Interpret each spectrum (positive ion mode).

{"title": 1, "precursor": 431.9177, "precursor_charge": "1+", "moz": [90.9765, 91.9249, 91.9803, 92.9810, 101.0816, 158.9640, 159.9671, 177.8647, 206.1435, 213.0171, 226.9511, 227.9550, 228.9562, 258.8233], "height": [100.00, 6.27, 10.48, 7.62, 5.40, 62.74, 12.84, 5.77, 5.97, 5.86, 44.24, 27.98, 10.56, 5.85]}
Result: Reads as inorganic or metal-containing ion. (p = 0.80). It comes off at 4.5 min.

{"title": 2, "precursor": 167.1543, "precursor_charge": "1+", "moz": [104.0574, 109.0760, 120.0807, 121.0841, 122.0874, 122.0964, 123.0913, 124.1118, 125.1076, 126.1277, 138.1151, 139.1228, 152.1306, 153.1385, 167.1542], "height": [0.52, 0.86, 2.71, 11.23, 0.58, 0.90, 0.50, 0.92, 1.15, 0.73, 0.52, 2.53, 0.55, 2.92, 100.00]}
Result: Best ion formula, uncertain: C10H19N2+. It comes off at 4.4 min.

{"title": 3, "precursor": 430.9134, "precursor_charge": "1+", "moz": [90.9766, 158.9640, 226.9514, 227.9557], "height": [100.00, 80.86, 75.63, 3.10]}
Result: Likely salt cluster ion: C6H6O12Na7+. (p = 0.84). It comes off at 4.5 min.

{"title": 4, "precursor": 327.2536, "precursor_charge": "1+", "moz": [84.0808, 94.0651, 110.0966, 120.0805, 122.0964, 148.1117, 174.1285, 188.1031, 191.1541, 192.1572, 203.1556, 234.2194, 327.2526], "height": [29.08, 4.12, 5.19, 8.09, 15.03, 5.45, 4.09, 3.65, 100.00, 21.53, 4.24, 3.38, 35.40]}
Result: Candidate ion formulas, none certain: C20H31N4+ (70% of fragment height). Fragments with one fitting formula: 148.1117 C10H14N+, 122.0964 C8H12N+, 120.0805 C8H10N+, 110.0966 C7H12N+, 84.0808 C5H10N+. Commonly read as 84.0808 (lysine or pipecolate immonium), though other structures fit. It comes off at 4.5 min.

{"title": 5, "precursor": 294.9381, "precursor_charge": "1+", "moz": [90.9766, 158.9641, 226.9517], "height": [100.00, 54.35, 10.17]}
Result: Reads as inorganic or metal-containing ion. (p = 0.80). It comes off at 4.5 min.

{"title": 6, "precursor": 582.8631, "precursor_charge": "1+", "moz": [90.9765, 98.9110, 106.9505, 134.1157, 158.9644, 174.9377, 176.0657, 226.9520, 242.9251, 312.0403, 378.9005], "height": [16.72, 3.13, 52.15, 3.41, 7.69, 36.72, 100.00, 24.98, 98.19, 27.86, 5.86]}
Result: Reads as inorganic or metal-containing ion. (p = 0.80). It comes off at 4.6 min.

{"title": 7, "precursor": 320.1713, "precursor_charge": "1+", "moz": [98.0602, 233.1281, 260.1446, 261.1232, 262.1264, 303.1446, 320.1713], "height": [8.62, 30.93, 4.54, 98.24, 27.10, 8.44, 100.00], "label": ["C5H8NO+", "C13H17N2O2+ loss of C2H5N3O", "", "C14H17N2O3+ loss of CH5N3", "", "C15H19N4O3+ loss of NH3", "C15H22N5O3+ precursor"]}
Result: Tentatively N=C(N)NCCCC1NC(=O)C(Cc2ccc(O)cc2)NC1=O or a related isomer (C15H21N5O3, [M+H]+). (p = 0.68). It comes off at 4.4 min.
Chance of each structure for C15H21N5O3 [M+H]+: N=C(N)NCCCC1NC(=O)C(Cc2ccc(O)cc2)NC1=O: 68% | not listed: 32%

{"title": 8, "precursor": 468.2660, "precursor_charge": "1+", "moz": [81.0335, 98.0598, 110.0598, 127.0866, 128.0705, 144.0658, 145.0973, 162.0766, 163.1076, 164.1115, 187.1080, 205.1183, 206.1221, 324.1765, 361.4100, 395.9484], "height": [4.11, 3.98, 3.78, 16.10, 3.57, 3.42, 34.28, 5.92, 100.00, 5.02, 4.26, 23.19, 3.39, 14.70, 3.12, 3.33], "label": ["C5H5O+", "", "", "C6H11N2O+", "", "", "C6H13N2O2+ from *C1OC(CN)C(O)CC1N", "", "C6H15N2O3+ from *OC1OC(CN)C(O)CC1N", "", "C8H15N2O3+", "C8H17N2O4+", "", "C12H26N3O7+ from *OC1C(N)CC(N)C(OC2OC(CO)C(O)C(N)C2O)C1O", "", ""]}
Result: [M+H]+ of C18H37N5O9, probably Tobramycin, NCC1OC(OC2C(N)CC(N)C(OC3OC(CO)C(O)C(N)C3O)C2O)C(N)CC1O. (p = 0.89). It comes off at 4.3 min.
Chance of each structure for C18H37N5O9 [M+H]+: Tobramycin, NCC1OC(OC2C(N)CC(N)C(OC3OC(CO)C(O)C(N)C3O)C2O)C(N)CC1O: 89% | not listed: 11%

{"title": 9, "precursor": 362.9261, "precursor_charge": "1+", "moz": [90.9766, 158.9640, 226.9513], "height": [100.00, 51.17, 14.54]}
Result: Likely salt cluster ion: C5H5O10Na6+. (p = 0.94). It comes off at 4.5 min.

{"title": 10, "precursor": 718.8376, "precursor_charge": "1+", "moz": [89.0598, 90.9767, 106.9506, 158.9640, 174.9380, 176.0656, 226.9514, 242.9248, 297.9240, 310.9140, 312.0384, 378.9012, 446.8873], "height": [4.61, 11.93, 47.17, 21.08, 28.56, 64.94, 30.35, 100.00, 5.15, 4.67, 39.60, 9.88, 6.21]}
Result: Likely salt cluster ion: C10H10O20Na10K+. A better scan would help confirm this. (p = 0.81). It comes off at 4.6 min.

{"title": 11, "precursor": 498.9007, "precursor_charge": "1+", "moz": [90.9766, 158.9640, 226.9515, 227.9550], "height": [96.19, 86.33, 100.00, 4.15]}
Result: Likely salt cluster ion: C7H3O10F6Na6+. (p = 0.96). It comes off at 4.5 min.

{"title": 12, "precursor": 195.1128, "precursor_charge": "1+", "moz": [89.0595, 167.1178, 195.1123], "height": [23.17, 7.42, 100.00], "label": ["", "C9H15N2O+ loss of CO", "C10H15N2O2+ precursor"]}
Result: C10H15N2O2+; most likely C10H14N2O2 as [M+H]+. No structure assigned. A better scan would help confirm this. (p = 0.83). It comes off at 4.5 min.
Chance of each structure for C10H14N2O2 [M+H]+: O=C1C2CCCN2C(=O)C2CCCN12: 10% | 4,11-diazadispiro[2.2.46.23]dodecane-5,12-dione, O=C1NC2(CC2)C(=O)NC12CCCC2: 3% | not listed: 87%

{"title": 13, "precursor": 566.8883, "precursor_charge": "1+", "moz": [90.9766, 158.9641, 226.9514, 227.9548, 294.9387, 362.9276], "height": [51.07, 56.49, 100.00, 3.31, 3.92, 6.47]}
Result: Reads as inorganic or metal-containing ion. (p = 0.80). It comes off at 4.5 min.

{"title": 14, "precursor": 254.1608, "precursor_charge": "1+", "moz": [167.1184, 194.1287, 195.1126, 196.1162, 237.1347, 254.1609], "height": [4.47, 18.77, 100.00, 16.44, 3.50, 83.79], "label": ["C9H15N2O+ loss of C2H5N3O", "C10H16N3O+ loss of CH4N2O", "C10H15N2O2+ loss of CH5N3", "", "", "C11H20N5O2+ precursor"]}
Result: Tentatively Verpacamide A, NC(N)=NCCCC1NC(=O)C2CCCN2C1=O or a related isomer (C11H19N5O2, [M+H]+). Likely class: Carboxylic acids and derivatives. (p = 0.59). It comes off at 4.4 min.
Chance of each structure for C11H19N5O2 [M+H]+: Verpacamide A, NC(N)=NCCCC1NC(=O)C2CCCN2C1=O: 59% | not listed: 41%

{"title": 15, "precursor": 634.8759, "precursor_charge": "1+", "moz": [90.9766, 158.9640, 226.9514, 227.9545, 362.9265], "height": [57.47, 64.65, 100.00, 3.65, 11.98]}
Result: Reads as inorganic or metal-containing ion. (p = 0.80). It comes off at 4.5 min.

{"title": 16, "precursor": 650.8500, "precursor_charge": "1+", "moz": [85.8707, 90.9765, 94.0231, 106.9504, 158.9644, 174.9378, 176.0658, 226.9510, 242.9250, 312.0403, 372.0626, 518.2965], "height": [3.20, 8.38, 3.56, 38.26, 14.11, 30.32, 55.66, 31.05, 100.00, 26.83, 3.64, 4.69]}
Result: Reads as inorganic or metal-containing ion. (p = 0.80). It comes off at 4.6 min.

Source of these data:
Source: Homo sapiens
MS platform: Q Exactive
Method: HILIC positive DDA Q Exactive
Clinical group: cystic fibrosis
Aspergillus reads: present
Extract: methanol, then water/methanol 4:1
Treatment: tobramycin
Material: sputum
Dataset: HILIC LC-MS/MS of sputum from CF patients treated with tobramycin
Tags: Cystic fibrosis, HILIC, Sputum
Repository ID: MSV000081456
